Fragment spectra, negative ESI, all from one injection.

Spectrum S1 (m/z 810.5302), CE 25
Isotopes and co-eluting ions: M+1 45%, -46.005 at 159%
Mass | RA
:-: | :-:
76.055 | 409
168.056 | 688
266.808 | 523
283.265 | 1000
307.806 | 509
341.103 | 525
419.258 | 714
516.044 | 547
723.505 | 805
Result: Assigned ions: 419.258 C28H35O3-, 341.103 C19H17O6-, 283.265 C18H35O2-. Tentative composition C44H77NO10P-. Class: Glycerophospholipids. Estimated probability 0.82. Retention time: 1108 s.

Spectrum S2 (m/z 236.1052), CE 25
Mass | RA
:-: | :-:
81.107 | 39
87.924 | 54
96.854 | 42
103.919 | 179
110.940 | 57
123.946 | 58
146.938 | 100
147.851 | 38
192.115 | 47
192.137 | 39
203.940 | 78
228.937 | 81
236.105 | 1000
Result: Reads as inorganic or metal-containing ion. Estimated probability 0.80. Retention time: 1111 s.

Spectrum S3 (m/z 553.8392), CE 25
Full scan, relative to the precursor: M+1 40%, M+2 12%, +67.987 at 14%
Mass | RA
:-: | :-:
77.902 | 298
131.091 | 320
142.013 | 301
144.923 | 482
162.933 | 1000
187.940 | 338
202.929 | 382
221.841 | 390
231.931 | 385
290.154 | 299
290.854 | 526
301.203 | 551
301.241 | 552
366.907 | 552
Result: Reads as inorganic or metal-containing ion. Estimated probability 0.80. Retention time: 1109 s.

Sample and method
Organism: Mus musculus
Acquired on: Thermo Q Exactive Plus Orbitrap
Sample: material: liver; treatment: 24 h fasting then N-acetylcysteine; genotype: wild type; method: negative mode, reversed phase C18; time: 3 h NAC; chromatography: Reversed phase; ACQUITY UPLC CSH C18 (100 x 2.1mm,1.7um)
Project: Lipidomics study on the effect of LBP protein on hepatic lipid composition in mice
